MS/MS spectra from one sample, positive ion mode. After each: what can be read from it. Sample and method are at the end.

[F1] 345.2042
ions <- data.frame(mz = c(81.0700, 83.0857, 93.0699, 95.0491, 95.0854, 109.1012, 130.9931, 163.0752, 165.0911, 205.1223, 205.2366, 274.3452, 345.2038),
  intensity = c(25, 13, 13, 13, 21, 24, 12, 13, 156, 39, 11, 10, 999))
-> Best ion formula, uncertain: C19H30NaO4+. Observed at 7.4 min.
Peak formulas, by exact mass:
m/z 81.0700 C6H9+
m/z 83.0857 C6H11+
m/z 93.0699 C7H9+
m/z 95.0491 C6H7O+
m/z 95.0854 C7H11+
m/z 109.1012 C8H13+
m/z 163.0752 C10H11O2+
m/z 165.0911 C10H13O2+
m/z 205.1223 C13H17O2+
m/z 345.2038 precursor

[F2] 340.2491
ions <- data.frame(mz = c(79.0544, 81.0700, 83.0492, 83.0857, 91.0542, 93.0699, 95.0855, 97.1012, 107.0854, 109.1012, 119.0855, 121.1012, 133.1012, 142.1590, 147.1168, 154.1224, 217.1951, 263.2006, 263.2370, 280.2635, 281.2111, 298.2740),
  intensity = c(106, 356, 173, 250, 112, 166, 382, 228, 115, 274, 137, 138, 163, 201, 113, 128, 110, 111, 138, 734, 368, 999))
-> By mass alone: 154.1224 C9H16NO+, 147.1168 C11H15+, 142.1590 C9H20N+, 119.0855 C9H11+, 109.1012 C8H13+, 107.0854 C8H11+, 97.1012 C7H13+, 95.0855 C7H11+, 93.0699 C7H9+, 91.0542 C7H7+, 83.0857 C6H11+, 83.0492 C5H7O+, 81.0700 C6H9+, 79.0544 C6H7+. Observed at 7.4 min.

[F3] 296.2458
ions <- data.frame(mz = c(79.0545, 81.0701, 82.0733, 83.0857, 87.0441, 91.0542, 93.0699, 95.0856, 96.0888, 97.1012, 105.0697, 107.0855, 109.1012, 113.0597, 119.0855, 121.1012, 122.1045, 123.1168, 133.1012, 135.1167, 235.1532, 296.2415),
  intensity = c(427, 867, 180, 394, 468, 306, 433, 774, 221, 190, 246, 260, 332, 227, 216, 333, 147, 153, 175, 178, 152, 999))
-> By mass alone: 95.0856 C7H11+, 93.0699 C7H9+, 91.0542 C7H7+, 87.0441 C4H7O2+, 83.0857 C6H11+, 81.0701 C6H9+, 79.0545 C6H7+. Observed at 7.5 min.

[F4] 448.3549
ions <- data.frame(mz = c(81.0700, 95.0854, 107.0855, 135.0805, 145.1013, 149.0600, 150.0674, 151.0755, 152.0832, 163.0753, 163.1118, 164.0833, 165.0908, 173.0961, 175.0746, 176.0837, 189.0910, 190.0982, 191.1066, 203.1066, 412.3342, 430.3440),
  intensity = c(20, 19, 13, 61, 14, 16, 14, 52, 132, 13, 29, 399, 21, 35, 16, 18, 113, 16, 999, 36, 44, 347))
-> Formula candidates: C24H51NO4P+ 0.42; C26H46N3O3+ 0.20. Precursor loses H2O to 430.3440. By mass alone: 151.0755 C9H11O2+, 135.0805 C9H11O+. Observed at 7.5 min.

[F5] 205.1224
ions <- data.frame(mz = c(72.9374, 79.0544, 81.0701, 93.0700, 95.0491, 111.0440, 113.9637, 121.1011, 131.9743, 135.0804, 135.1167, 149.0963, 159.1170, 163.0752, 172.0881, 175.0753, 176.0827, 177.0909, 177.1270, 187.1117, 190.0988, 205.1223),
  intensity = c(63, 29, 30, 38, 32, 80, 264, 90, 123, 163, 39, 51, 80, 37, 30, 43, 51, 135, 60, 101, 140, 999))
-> The ion is C13H17O2+. Observed at 7.5 min.
Peak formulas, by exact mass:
m/z 79.0544 C6H7+
m/z 81.0701 C6H9+
m/z 93.0700 C7H9+
m/z 95.0491 C6H7O+
m/z 111.0440 C6H7O2+
m/z 135.0804 C9H11O+
m/z 149.0963 C10H13O+
m/z 159.1170 C12H15+
m/z 163.0752 C10H11O2+
m/z 172.0881 C12H12O+•
m/z 175.0753 C11H11O2+
m/z 176.0827 C11H12O2+•
m/z 177.0909 C11H13O2+
m/z 177.1270 C12H17O+
m/z 187.1117 C13H15O+
m/z 190.0988 C12H14O2+•
m/z 205.1223 precursor
Ranked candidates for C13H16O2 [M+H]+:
2,5,7,8-tetramethyl-2H-chromen-6-ol, Cc1c(C)c2c(c(C)c1O)C=CC(C)O2, p=0.25
2,2,5,8-tetramethylchromen-6-ol, Cc1cc(O)c(C)c2c1OC(C)(C)C=C2, p=0.06
something else, p=0.69

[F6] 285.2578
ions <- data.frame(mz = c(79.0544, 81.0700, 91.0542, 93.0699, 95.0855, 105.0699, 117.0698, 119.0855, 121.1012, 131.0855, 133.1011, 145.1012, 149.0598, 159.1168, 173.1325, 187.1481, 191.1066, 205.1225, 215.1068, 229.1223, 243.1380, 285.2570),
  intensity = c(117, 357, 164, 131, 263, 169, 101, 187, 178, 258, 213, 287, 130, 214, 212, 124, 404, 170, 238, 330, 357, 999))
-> The ion is C21H33+. This ion alone may not settle the call. Observed at 7.6 min.
Peak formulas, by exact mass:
m/z 79.0544 C6H7+
m/z 81.0700 C6H9+
m/z 91.0542 C7H7+
m/z 93.0699 C7H9+
m/z 95.0855 C7H11+
m/z 105.0699 C8H9+
m/z 117.0698 C9H9+
m/z 119.0855 C9H11+
m/z 131.0855 C10H11+
m/z 145.1012 C11H13+
m/z 159.1168 C12H15+
m/z 173.1325 C13H17+
m/z 187.1481 C14H19+
m/z 285.2570 precursor

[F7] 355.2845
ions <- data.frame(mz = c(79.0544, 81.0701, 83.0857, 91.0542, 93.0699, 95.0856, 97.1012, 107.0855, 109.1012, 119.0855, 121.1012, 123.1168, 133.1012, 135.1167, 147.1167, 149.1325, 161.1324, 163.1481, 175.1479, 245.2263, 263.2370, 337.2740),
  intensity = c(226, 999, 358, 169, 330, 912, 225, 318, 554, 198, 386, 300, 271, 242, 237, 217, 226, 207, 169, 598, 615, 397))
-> Ion C21H39O4+, likely [M+H]+ of C21H38O4; structure open. Observed at 7.6 min.
Peak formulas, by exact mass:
m/z 79.0544 C6H7+
m/z 81.0701 C6H9+
m/z 83.0857 C6H11+
m/z 91.0542 C7H7+
m/z 93.0699 C7H9+
m/z 95.0856 C7H11+
m/z 97.1012 C7H13+
m/z 107.0855 C8H11+
m/z 109.1012 C8H13+
m/z 119.0855 C9H11+
m/z 147.1167 C11H15+
m/z 149.1325 C11H17+
m/z 161.1324 C12H17+
m/z 163.1481 C12H19+
m/z 175.1479 C13H19+
m/z 245.2263 C18H29+
m/z 263.2370 C18H31O+
m/z 337.2740 C21H37O3+

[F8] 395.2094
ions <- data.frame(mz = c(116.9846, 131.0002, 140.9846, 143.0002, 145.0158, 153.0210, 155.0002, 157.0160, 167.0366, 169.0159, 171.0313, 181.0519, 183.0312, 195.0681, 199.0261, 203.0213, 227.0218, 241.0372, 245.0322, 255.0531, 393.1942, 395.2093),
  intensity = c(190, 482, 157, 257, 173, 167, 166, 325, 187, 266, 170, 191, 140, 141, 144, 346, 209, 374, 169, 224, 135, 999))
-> Likely metal adduct ion. Observed at 7.6 min.

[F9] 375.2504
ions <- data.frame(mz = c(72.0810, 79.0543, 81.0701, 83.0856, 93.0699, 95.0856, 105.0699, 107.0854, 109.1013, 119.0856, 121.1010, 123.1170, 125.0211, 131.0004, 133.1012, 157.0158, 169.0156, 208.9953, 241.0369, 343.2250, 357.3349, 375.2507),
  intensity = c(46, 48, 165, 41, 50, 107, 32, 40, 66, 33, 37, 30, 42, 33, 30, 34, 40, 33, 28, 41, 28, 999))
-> Precursor loses CH4O to 343.2250. By mass alone: 119.0856 C9H11+, 109.1013 C8H13+, 107.0854 C8H11+, 105.0699 C8H9+, 95.0856 C7H11+, 93.0699 C7H9+, 83.0856 C6H11+, 81.0701 C6H9+, 79.0543 C6H7+, 72.0810 C4H10N+. Observed at 7.6 min.

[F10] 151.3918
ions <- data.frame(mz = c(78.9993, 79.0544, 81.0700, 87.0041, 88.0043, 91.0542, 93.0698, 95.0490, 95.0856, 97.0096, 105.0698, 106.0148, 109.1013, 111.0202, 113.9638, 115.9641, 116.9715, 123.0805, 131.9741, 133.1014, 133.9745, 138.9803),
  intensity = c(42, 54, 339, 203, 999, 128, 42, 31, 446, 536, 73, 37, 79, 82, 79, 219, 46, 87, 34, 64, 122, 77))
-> Unknown. Observed at 7.6 min.

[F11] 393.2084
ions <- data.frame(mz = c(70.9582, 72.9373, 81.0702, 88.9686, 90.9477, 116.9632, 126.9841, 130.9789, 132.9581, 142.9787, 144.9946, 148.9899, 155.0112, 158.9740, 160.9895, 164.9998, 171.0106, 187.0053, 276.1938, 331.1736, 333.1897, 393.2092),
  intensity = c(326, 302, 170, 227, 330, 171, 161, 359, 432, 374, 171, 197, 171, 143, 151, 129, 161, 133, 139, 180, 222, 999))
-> By mass alone: 81.0702 C6H9+. Observed at 7.6 min.

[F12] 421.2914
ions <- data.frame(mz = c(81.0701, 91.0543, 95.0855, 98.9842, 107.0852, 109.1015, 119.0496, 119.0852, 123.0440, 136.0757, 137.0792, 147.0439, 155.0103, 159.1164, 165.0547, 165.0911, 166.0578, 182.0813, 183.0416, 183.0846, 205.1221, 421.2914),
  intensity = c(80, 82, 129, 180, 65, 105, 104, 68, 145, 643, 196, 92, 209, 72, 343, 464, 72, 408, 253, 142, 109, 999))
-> Formula candidates: C20H41N2O7+ 0.15. By mass alone: 165.0911 C10H13O2+, 159.1164 C12H15+, 136.0757 C8H10NO+, 123.0440 C7H7O2+, 119.0852 C9H11+, 109.1015 C8H13+, 107.0852 C8H11+, 95.0855 C7H11+, 91.0543 C7H7+, 81.0701 C6H9+. Observed at 7.6 min.

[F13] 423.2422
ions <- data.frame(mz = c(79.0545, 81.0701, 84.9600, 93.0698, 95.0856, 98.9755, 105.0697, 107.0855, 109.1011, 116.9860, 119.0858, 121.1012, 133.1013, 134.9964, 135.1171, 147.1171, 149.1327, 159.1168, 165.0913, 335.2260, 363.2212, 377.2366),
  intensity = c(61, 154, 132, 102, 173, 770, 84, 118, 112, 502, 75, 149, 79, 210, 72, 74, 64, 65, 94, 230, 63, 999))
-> Precursor loses CH2O2 to 377.2366. By mass alone: 165.0913 C10H13O2+, 159.1168 C12H15+, 149.1327 C11H17+, 147.1171 C11H15+, 119.0858 C9H11+, 109.1011 C8H13+, 107.0855 C8H11+, 105.0697 C8H9+, 95.0856 C7H11+, 93.0698 C7H9+, 81.0701 C6H9+, 79.0545 C6H7+. Observed at 7.6 min.

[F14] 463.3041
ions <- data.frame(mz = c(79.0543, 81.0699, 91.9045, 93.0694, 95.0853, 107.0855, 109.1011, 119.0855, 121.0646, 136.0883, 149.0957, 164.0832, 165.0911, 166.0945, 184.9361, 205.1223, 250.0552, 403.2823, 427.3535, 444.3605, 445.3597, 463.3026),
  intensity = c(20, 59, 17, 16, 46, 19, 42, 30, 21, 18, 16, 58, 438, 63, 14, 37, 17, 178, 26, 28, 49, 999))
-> Best ion formula, uncertain: C25H44NaO6+. This ion alone may not settle the call. Observed at 7.6 min.
Peak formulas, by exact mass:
m/z 79.0543 C6H7+
m/z 81.0699 C6H9+
m/z 95.0853 C7H11+
m/z 107.0855 C8H11+
m/z 109.1011 C8H13+
m/z 119.0855 C9H11+
m/z 121.0646 C8H9O+
m/z 164.0832 C10H12O2+•
m/z 165.0911 C10H13O2+
m/z 205.1223 C13H17O2+
m/z 403.2823 C23H40NaO4+
m/z 463.3026 precursor

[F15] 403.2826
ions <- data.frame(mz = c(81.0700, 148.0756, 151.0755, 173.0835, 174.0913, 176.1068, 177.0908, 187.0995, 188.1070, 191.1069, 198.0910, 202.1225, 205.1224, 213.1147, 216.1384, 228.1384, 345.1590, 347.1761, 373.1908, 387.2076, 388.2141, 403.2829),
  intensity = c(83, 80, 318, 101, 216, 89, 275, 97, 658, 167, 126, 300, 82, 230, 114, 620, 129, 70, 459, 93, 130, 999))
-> The ion is C23H40NaO4+. This ion alone may not settle the call. Much of the strong signal is not assigned to this ion. Observed at 7.7 min.

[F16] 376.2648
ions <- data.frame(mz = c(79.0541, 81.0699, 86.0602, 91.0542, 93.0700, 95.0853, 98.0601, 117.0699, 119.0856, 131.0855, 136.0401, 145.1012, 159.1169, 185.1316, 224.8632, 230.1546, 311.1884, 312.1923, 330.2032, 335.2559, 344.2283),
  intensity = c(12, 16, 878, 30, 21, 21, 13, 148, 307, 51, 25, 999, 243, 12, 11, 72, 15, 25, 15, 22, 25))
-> Best ion formula, uncertain: C26H34NO+. Observed at 7.7 min.
Peak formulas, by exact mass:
m/z 86.0602 C4H8NO+
m/z 117.0699 C9H9+
m/z 119.0856 C9H11+
m/z 131.0855 C10H11+
m/z 145.1012 C11H13+
m/z 159.1169 C12H15+
m/z 230.1546 C15H20NO+

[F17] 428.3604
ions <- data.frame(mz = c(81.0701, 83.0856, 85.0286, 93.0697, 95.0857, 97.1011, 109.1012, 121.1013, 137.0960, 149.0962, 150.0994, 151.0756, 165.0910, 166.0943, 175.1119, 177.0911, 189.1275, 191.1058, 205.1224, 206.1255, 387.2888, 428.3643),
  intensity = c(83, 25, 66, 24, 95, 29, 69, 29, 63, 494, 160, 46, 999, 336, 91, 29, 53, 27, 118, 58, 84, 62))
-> Ion C29H47O2+, likely [M+H]+ of C29H46O2; structure open. The selected precursor is its M+1 isotope peak. Observed at 7.7 min.

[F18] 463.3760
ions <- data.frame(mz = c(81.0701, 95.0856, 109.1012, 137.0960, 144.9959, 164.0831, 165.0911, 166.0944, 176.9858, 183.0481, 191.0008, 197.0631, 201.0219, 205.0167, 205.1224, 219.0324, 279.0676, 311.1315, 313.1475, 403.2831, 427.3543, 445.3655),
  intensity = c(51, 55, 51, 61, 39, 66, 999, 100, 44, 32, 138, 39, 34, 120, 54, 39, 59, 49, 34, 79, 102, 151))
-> Formula candidates: C27H52NaO4+ 0.14. Precursor loses H2O to 445.3655, 2 H2O to 427.3543. By mass alone: 165.0911 C10H13O2+, 137.0960 C9H13O+, 109.1012 C8H13+, 95.0856 C7H11+, 81.0701 C6H9+. Observed at 7.7 min.

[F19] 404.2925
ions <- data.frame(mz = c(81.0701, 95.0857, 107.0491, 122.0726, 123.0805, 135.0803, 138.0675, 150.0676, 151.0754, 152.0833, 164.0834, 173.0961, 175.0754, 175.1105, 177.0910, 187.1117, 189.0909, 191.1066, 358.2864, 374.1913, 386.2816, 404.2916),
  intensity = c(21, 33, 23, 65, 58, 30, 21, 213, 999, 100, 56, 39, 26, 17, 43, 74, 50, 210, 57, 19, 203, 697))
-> Formula candidates: C23H38N3O3+ 0.63; C22H43ClNO3+ 0.21. If right, neutral C23H37N3O3, [M+H]+. Under C23H38N3O3+: peaks explained: 386.2816 C23H36N3O2+, 358.2864 C22H36N3O+, 191.1066 C12H15O2+, 189.0909 C12H13O2+, 187.1117 C13H15O+, 177.0910 C11H13O2+, 151.0754 C9H11O2+, 123.0805 C8H11O+. Precursor loses H2O to 386.2816. Observed at 7.8 min.

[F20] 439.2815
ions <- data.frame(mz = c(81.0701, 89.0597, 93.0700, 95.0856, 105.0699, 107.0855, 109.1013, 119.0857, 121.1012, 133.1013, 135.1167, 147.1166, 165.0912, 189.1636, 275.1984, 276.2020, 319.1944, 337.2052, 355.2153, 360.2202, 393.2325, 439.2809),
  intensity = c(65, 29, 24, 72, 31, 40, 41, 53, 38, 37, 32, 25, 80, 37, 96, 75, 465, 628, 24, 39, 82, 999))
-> By mass alone: 165.0912 C10H13O2+, 119.0857 C9H11+, 109.1013 C8H13+, 107.0855 C8H11+, 95.0856 C7H11+, 81.0701 C6H9+. Observed at 7.8 min.

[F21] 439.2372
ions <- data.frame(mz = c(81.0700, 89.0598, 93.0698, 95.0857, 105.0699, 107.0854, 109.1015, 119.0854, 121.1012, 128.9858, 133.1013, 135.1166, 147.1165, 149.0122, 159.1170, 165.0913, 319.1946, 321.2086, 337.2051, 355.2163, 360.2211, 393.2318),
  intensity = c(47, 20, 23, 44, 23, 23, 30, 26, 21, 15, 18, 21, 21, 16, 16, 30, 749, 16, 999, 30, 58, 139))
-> Formula candidates: C21H35N4O4S+ 0.20. Precursor loses CH2O2 to 393.2318. Observed at 7.8 min.

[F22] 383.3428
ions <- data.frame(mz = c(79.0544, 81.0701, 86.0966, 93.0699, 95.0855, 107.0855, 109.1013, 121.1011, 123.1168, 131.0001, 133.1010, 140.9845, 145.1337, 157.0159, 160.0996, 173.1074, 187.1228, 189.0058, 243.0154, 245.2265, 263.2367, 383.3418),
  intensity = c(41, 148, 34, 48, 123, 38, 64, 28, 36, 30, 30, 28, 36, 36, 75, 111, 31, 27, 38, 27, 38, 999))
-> Best ion formula, uncertain: C26H43N2+. This ion alone may not settle the call. Observed at 7.8 min.
Peak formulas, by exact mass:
m/z 79.0544 C6H7+
m/z 81.0701 C6H9+
m/z 86.0966 C5H12N+
m/z 93.0699 C7H9+
m/z 95.0855 C7H11+
m/z 107.0855 C8H11+
m/z 109.1013 C8H13+
m/z 160.0996 C10H12N2+•
m/z 173.1074 C11H13N2+
m/z 187.1228 C12H15N2+
m/z 245.2265 C18H29+
m/z 383.3418 precursor

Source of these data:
Organisms in the study include: Homo sapiens, Solanum lycopersicum
Mass spectrometer: Q Exactive
Group: mixture percent fecal 1_fecal 2_tomato_serum: 40_20_20_20
Extract: 70/30 methanol/water, SPE
Material: mixture of extracts
Method: C18-RTshift chromatography, positive mode, Q Exactive
Study: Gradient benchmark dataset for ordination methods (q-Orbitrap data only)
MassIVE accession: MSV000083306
